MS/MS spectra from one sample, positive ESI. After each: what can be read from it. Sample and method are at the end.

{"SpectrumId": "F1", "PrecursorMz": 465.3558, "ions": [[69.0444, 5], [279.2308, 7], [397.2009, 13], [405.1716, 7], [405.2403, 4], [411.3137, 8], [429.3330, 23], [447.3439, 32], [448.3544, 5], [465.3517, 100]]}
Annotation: Mass differences fit H2O to 447.3439, 2 H2O to 429.3330. By mass alone: 69.0444 C3H5N2+. No confident formula. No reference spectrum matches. RT = 1.1 min

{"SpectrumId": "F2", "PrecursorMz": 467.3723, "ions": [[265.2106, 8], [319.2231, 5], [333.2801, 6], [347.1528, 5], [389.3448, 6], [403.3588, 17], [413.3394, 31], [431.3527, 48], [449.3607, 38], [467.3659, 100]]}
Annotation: Mass differences fit H2O to 449.3607, 3 H2O to 413.3394. Formula candidates: C28H51O5+, score 0.91. Under C28H51O5+: assigned ions: 449.3607 C28H49O4+, 431.3527 C28H47O3+, 413.3394 C28H45O2+. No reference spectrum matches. RT = 1.1 min

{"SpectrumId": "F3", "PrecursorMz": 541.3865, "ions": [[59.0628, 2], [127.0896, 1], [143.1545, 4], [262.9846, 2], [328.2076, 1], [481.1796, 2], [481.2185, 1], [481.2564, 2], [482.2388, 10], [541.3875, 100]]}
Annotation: By mass alone: 143.1545 C8H19N2+. No confident formula. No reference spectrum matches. RT = 1.1 min

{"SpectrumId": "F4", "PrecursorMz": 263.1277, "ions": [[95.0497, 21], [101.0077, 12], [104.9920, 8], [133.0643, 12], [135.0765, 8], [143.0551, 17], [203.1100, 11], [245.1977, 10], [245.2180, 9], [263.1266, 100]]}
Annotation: Best ion formula, uncertain: C15H19O4+. This spectrum alone may not be enough to confirm it. RT = 1.1 min

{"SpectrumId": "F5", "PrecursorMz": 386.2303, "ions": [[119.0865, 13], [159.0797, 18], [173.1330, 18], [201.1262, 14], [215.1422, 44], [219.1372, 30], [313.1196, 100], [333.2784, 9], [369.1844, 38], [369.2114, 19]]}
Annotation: By mass alone: 173.1330 C13H17+. No confident formula. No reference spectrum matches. RT = 1.1 min

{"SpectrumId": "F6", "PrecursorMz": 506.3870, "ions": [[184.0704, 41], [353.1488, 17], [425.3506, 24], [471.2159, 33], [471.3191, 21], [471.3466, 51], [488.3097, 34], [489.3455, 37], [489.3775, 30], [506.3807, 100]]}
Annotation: Mass differences fit H2O + NH3 to 471.3466. No confident formula. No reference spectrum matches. RT = 1.1 min

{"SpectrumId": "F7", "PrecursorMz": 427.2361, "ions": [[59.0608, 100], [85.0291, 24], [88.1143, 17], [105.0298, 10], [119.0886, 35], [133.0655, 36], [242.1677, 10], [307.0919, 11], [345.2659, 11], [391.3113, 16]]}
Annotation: By mass alone: 85.0291 C4H5O2+, 59.0608 C2H7N2+. No confident formula. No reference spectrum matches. RT = 1.2 min

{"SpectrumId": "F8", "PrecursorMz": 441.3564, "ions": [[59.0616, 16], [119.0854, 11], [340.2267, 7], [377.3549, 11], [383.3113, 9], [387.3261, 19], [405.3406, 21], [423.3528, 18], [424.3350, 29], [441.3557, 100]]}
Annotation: By mass alone: 119.0854 C9H11+. No confident formula. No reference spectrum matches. RT = 1.2 min

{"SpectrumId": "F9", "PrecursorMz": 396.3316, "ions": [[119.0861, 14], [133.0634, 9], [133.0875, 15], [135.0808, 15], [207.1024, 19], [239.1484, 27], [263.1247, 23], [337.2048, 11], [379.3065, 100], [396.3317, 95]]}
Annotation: Tentatively 2-[2-[2-[2-(2-decoxyethoxy)ethoxy]ethoxy]ethoxy]ethanol, CCCCCCCCCCOCCOCCOCCOCCOCCO or a related isomer (C20H42O6, [M+NH4]+). A better scan would help confirm this. Confidence 0.51. RT = 1.2 min.
Peaks:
- 396.3317 C20H46NO6+ precursor
- 379.3065 C20H43O6+ (NH3 lost)
- 239.1484 C10H23O6+
- 135.0808 C9H11O+
- 119.0861 C9H11+
Candidates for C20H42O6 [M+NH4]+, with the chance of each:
- 2-[2-[2-[2-(2-decoxyethoxy)ethoxy]ethoxy]ethoxy]ethanol, CCCCCCCCCCOCCOCCOCCOCCOCCO 0.51
- not listed 0.49

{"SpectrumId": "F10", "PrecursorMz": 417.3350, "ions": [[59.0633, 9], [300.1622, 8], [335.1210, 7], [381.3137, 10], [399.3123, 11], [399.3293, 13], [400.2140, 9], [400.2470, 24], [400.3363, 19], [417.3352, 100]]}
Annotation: Best ion formula, uncertain: C27H45O3+. A better scan would help confirm this. RT = 1.2 min

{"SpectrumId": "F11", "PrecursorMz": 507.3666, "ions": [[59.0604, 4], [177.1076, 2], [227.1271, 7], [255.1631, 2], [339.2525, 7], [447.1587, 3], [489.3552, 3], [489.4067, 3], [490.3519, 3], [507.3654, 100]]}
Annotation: Mass differences fit H2O to 489.3552. By mass alone: 59.0604 C2H7N2+. No confident formula. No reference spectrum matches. RT = 1.2 min

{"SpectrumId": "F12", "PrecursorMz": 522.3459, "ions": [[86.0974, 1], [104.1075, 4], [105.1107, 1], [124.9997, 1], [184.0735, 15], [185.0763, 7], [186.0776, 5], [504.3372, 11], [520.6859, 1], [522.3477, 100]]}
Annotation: Best ion formula, uncertain: C26H51NO7P+. What was isolated is the M+2 isotope of that ion. RT = 1.3 min

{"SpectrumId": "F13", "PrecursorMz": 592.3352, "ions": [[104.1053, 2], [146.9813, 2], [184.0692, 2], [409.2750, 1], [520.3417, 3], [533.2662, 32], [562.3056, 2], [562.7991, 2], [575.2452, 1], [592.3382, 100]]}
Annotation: Best ion formula, uncertain: C30H52NNaO7P+. A better scan would help confirm this. RT = 1.4 min

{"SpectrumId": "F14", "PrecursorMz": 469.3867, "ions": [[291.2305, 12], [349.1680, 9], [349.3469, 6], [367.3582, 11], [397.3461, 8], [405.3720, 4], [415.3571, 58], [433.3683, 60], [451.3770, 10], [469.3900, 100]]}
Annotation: C28H53O5+; most likely C28H52O5 as [M+H]+. No structure assigned. Confidence 0.87. RT = 1.5 min.
Peaks:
- 469.3900 C28H53O5+ precursor
- 451.3770 C28H51O4+ (H2O lost)
- 433.3683 C28H49O3+ (2 H2O lost)
- 415.3571 C28H47O2+ (3 H2O lost)
- 405.3720 C27H49O2+ (CH2O2 + H2O lost)
- 397.3461 C28H45O+ (H8O4 lost)
- 367.3582 C24H47O2+
- 349.3469 C24H45O+

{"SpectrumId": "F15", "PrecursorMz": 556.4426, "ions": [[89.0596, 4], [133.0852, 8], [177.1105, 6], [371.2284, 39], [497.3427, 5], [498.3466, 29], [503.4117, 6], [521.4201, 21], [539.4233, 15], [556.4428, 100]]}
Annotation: Tentatively Octaethylene glycol monododecyl ether, CCCCCCCCCCCCOCCOCCOCCOCCOCCOCCOCCOCCO or a related isomer (C28H58O9, [M+NH4]+). RT = 1.6 min

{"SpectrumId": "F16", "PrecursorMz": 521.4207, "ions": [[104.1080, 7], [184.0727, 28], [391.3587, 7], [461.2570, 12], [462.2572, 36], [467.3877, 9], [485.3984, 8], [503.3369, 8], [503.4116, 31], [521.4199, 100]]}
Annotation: Mass differences fit 2 H2O to 485.3984, 3 H2O to 467.3877. No confident formula. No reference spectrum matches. RT = 1.6 min

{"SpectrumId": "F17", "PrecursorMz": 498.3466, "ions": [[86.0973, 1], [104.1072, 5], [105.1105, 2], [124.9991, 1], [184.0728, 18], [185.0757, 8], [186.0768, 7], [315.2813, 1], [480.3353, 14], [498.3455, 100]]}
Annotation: Composition C24H51NO7P+; not identified further. What was isolated is the M+2 isotope of that ion. RT = 1.7 min

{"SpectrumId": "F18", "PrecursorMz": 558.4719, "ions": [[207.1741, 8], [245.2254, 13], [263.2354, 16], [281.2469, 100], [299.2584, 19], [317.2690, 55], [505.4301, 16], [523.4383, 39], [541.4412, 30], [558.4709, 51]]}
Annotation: Best ion formula, uncertain: C32H64NO6+. Confidence 0.89. RT = 1.9 min.
Peaks:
- 558.4709 C32H64NO6+ precursor
- 317.2690 C18H37O4+
- 299.2584 C18H35O3+
- 281.2469 C18H33O2+
- 263.2354 C18H31O+
- 245.2254 C18H29+
- 207.1741 C14H23O+

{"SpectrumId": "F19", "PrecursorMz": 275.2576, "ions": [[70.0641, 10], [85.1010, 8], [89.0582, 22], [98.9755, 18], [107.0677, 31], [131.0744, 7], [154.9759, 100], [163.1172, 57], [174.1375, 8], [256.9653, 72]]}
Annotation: By mass alone: 85.1010 C6H13+, 70.0641 C4H8N+. No confident formula. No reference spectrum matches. RT = 1.9 min

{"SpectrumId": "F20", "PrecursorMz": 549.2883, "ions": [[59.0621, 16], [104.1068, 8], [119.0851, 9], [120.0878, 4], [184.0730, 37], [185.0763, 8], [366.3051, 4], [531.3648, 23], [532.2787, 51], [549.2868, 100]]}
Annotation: By mass alone: 119.0851 C9H11+, 104.1068 C5H14NO+. Commonly read as 104.1068 (choline), though other structures fit. No confident formula. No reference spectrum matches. RT = 1.9 min

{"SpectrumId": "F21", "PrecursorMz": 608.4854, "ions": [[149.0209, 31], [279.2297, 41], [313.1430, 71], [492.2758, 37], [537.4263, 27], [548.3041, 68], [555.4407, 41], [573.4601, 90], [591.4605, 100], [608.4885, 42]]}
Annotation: No confident formula. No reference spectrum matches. RT = 2.0 min

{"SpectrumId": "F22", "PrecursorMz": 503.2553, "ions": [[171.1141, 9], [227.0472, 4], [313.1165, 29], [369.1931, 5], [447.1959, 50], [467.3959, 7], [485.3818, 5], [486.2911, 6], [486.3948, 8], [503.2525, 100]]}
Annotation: No confident formula. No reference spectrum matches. RT = 2.0 min

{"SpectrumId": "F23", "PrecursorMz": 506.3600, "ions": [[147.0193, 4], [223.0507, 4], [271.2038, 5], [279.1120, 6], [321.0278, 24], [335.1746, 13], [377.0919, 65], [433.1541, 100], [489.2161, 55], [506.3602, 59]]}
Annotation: Best ion formula, uncertain: C26H53NO6P+. Some main peaks are unassigned, so the spectrum may be mixed. RT = 2.0 min

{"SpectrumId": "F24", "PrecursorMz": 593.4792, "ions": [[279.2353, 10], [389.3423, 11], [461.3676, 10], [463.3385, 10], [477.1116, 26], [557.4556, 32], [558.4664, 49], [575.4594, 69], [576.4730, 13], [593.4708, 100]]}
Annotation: Mass differences fit 2 H2O to 557.4556. No confident formula. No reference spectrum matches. RT = 2.0 min

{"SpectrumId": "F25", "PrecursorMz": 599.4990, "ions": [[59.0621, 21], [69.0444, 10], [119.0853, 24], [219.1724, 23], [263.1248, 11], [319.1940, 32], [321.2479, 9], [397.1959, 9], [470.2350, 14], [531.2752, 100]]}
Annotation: By mass alone: 119.0853 C9H11+, 69.0444 C3H5N2+. No confident formula. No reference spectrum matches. RT = 2.0 min

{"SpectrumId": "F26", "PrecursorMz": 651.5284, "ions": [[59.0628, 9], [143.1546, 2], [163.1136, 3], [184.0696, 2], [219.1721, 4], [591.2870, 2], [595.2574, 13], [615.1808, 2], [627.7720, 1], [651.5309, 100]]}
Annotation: Best ion formula, uncertain: C38H71N2O6+. This ion alone may not settle the call. RT = 2.0 min

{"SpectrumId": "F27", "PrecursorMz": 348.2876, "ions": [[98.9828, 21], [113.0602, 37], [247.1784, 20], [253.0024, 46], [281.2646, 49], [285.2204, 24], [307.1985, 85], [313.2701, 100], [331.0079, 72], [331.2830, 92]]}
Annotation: By mass alone: 113.0602 C6H9O2+. No confident formula. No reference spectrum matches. RT = 2.0 min

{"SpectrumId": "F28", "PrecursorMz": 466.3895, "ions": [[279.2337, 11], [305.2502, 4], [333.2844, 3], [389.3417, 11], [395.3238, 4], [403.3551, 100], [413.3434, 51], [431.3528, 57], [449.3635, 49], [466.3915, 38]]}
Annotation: Tentatively the lipid FA 28:4;O2 (C28H48O4, [M+NH4]+). Confidence 0.59. RT = 2.0 min.
Peaks:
- 466.3915 C28H52NO4+ precursor
- 449.3635 C28H49O4+ (NH3 lost)
- 431.3528 C28H47O3+ (H2O + NH3 lost)
- 403.3551 C27H47O2+ (CH5NO2 lost)
- 389.3417 C26H45O2+ (C2H7NO2 lost)

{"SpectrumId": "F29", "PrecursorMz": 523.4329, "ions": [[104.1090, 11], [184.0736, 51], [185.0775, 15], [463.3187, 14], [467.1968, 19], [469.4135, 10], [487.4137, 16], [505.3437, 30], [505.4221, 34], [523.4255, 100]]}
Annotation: Mass differences fit H2O to 505.4221. No confident formula. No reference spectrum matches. RT = 2.0 min

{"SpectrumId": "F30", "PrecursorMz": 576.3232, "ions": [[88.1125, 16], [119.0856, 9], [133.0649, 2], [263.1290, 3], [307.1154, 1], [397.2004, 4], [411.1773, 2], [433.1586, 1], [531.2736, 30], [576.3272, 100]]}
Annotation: By mass alone: 119.0856 C9H11+, 88.1125 C5H14N+. No confident formula. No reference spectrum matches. RT = 2.0 min

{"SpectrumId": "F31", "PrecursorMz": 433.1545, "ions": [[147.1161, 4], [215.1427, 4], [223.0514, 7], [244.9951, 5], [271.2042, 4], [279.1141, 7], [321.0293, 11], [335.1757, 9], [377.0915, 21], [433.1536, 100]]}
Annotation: Mass differences fit C4H8 to 377.0915, H3PO4 to 335.1757. By mass alone: 147.1161 C11H15+. Formula candidates: C24H27NaO4P+, score 0.12. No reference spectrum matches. RT = 2.1 min

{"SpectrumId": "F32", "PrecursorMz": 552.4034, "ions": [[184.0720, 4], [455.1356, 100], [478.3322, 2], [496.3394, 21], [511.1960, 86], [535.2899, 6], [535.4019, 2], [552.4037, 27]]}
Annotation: Best ion formula, uncertain: C28H59NO7P+. Some main peaks are unassigned, so the spectrum may be mixed. RT = 2.1 min

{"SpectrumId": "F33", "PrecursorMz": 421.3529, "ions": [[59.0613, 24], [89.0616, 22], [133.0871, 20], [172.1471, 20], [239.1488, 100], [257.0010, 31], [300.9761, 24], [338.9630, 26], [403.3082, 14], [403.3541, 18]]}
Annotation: Best ion formula, uncertain: C23H49O6+. This ion alone may not settle the call. RT = 2.1 min

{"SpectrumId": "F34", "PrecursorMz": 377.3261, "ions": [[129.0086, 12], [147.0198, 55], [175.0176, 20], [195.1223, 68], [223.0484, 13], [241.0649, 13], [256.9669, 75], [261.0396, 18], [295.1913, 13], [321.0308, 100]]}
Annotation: Best ion formula, uncertain: C21H45O5+. RT = 2.1 min

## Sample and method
Method: QTOF positive mode
Run type: pooled QC
Data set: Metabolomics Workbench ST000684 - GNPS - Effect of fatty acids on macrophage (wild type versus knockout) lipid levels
